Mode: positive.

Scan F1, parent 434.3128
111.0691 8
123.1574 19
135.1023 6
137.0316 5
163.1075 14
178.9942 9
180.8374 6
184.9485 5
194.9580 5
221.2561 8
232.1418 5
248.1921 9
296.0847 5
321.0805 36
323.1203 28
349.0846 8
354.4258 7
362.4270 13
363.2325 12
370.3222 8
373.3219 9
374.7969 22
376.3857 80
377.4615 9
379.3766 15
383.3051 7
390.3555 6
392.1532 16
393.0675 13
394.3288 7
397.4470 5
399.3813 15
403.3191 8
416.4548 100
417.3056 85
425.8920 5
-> By mass alone: 163.1075 C6H15N2O3+, 135.1023 C6H15O3+. tR 33.1 min.

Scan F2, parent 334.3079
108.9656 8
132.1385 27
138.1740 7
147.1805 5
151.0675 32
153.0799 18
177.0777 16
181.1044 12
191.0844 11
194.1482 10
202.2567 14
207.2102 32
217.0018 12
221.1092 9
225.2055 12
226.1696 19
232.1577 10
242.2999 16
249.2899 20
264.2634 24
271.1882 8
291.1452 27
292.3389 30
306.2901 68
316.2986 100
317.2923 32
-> Mass differences fit H2O to 316.2986. By mass alone: 132.1385 C7H18NO+. tR 34.7 min.

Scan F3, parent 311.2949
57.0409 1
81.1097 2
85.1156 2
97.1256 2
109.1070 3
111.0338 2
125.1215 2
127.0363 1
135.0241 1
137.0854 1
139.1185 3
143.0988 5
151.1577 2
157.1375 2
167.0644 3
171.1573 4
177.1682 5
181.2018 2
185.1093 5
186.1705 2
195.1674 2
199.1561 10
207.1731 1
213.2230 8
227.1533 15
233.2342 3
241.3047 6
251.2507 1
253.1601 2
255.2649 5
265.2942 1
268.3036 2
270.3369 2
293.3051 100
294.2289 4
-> Ion formula probably C20H39O2+. Some main peaks are unassigned, so the spectrum may be mixed. tR 35.1 min.

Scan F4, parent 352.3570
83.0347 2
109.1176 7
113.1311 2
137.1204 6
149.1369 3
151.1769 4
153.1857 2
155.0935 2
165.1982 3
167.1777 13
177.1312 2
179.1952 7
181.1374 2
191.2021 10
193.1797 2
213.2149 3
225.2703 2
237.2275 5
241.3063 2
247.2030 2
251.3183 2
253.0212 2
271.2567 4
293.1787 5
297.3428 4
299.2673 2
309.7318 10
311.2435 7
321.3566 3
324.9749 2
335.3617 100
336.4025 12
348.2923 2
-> Ion formula C23H46NO+; adduct and structure open. A better scan would help confirm this. Some main peaks are unassigned, so the spectrum may be mixed. tR 35.5 min.

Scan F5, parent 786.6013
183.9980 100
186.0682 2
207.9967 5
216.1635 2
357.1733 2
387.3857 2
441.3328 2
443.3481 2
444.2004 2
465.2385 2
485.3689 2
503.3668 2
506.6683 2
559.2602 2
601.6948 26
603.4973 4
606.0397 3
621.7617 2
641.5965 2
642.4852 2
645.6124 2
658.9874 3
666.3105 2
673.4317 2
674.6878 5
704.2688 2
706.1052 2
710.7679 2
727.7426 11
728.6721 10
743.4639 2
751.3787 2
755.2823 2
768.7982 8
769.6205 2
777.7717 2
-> Ion formula probably C44H85NO8P+. Some main peaks are unassigned, so the spectrum may be mixed. tR 35.8 min.

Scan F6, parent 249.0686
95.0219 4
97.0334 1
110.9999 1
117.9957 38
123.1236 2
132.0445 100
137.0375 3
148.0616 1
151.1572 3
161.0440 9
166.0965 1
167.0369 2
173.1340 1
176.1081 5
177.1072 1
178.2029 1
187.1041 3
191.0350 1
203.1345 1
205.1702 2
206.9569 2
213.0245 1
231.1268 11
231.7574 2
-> Tentative formulas, best first: C12H13N2O2S+, score 0.41. tR 36.5 min.

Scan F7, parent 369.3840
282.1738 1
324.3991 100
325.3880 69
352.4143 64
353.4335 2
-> Ion formula probably C23H49N2O+. Some main peaks are unassigned, so the spectrum may be mixed. tR 38.6 min.

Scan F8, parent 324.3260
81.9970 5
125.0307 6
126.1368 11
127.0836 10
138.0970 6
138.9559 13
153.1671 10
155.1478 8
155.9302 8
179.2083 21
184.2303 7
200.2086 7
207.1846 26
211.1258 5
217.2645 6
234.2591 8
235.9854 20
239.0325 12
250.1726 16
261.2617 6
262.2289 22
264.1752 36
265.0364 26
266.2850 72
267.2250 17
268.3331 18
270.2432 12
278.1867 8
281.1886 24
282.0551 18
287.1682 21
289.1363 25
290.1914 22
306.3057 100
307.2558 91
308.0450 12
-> Ion formula probably C21H42NO+. Some main peaks are unassigned, so the spectrum may be mixed. tR 39.3 min.

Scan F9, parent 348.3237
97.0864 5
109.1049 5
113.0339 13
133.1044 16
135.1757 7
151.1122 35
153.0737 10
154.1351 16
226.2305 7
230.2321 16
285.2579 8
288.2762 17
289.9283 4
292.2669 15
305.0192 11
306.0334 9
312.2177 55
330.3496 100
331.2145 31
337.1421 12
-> By mass alone: 113.0339 C4H5N2O2+. tR 40.2 min.

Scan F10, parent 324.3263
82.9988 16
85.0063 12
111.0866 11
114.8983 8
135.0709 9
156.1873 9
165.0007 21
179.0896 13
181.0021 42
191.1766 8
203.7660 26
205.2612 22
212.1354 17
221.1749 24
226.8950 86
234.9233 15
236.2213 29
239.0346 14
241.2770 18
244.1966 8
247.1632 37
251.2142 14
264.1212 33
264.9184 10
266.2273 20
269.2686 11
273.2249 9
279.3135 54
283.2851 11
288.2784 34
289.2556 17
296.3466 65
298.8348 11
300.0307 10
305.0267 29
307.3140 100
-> Ion formula probably C21H42NO+. Another ion of the same compound would help confirm this. Some main peaks are unassigned, so the spectrum may be mixed. tR 40.4 min.

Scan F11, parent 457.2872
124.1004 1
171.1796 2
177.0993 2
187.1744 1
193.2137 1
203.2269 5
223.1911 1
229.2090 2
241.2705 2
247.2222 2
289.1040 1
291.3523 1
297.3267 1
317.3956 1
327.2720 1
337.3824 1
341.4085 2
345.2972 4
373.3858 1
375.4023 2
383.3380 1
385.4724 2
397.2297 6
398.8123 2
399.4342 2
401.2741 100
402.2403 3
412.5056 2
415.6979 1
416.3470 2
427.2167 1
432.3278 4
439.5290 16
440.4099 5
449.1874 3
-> Ion formula probably C28H42O3P+. A better scan would help confirm this. Some main peaks are unassigned, so the spectrum may be mixed. tR 41.1 min.

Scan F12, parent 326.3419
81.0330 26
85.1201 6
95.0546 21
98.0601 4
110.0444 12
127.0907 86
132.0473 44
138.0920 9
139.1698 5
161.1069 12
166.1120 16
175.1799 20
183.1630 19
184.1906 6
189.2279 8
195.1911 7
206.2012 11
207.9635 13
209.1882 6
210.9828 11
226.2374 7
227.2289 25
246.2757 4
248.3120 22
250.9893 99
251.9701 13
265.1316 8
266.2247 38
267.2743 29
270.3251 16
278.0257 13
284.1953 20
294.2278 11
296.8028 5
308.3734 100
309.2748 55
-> Unknown. tR 41.5 min.

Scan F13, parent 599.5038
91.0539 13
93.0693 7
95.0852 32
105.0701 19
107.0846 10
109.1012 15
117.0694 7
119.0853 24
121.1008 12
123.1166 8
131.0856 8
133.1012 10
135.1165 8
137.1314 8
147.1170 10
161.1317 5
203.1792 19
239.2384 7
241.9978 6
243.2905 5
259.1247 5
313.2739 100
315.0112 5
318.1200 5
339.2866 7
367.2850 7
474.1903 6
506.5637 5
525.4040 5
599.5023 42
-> Ion formula probably C39H67O4+. Likely class: Glycerolipids. tR 42.1 min.
Assigned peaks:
599.5023: precursor
367.2850: C22H39O4+
313.2739: C19H37O3+
203.1792: C15H23+
161.1317: C12H17+
147.1170: C11H15+
135.1165: C10H15+
133.1012: C10H13+
131.0856: C10H11+
123.1166: C9H15+
121.1008: C9H13+
119.0853: C9H11+
117.0694: C9H9+
109.1012: C8H13+
107.0846: C8H11+
105.0701: C8H9+
95.0852: C7H11+
93.0693: C7H9+
91.0539: C7H7+

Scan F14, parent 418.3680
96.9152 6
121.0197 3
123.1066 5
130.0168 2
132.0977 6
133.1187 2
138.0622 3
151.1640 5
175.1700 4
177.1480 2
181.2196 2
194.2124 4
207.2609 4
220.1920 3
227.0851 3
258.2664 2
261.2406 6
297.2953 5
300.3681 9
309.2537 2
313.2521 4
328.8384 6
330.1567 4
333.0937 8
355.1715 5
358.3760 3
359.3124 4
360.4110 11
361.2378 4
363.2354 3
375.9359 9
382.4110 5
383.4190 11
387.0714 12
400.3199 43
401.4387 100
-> Ion formula probably C27H48NO2+. Some main peaks are unassigned, so the spectrum may be mixed. tR 42.8 min.

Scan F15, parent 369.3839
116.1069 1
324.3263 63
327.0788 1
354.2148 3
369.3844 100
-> Ion C23H49N2O+, likely [M+H]+ of C23H48N2O; structure open. tR 44.5 min.
Candidates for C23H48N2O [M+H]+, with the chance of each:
Stearamidopropyl dimethylamine, CCCCCCCCCCCCCCCCCC(=O)NCCCN(C)C: 41%
N-[3-(dimethylamino)propyl]-16-methylheptadecanamide, CC(C)CCCCCCCCCCCCCCC(=O)NCCCN(C)C: 27%
N-[1-(dimethylamino)propan-2-yl]octadecanamide, CCCCCCCCCCCCCCCCCC(=O)NC(C)CN(C)C: 8%
other: 24%
Assigned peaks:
369.3844: precursor
324.3263: C21H42NO+

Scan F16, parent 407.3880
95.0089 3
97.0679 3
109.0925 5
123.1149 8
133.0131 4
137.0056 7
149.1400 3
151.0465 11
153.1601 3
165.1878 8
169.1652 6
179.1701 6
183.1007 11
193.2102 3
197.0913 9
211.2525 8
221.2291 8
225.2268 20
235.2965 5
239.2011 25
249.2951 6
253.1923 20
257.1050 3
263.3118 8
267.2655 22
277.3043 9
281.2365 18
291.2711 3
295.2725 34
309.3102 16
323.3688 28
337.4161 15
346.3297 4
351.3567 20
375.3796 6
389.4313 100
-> Ion formula C27H51O2+; adduct and structure open. A better scan would help confirm this. Some main peaks are unassigned, so the spectrum may be mixed. tR 45.6 min.

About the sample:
Organism or sample type: Homo sapiens
MS platform: LTQ Orbitrap Velos
Time: 0 h
Material: primary lung fibroblasts
Treatment: icMERS-CoV infection
Method: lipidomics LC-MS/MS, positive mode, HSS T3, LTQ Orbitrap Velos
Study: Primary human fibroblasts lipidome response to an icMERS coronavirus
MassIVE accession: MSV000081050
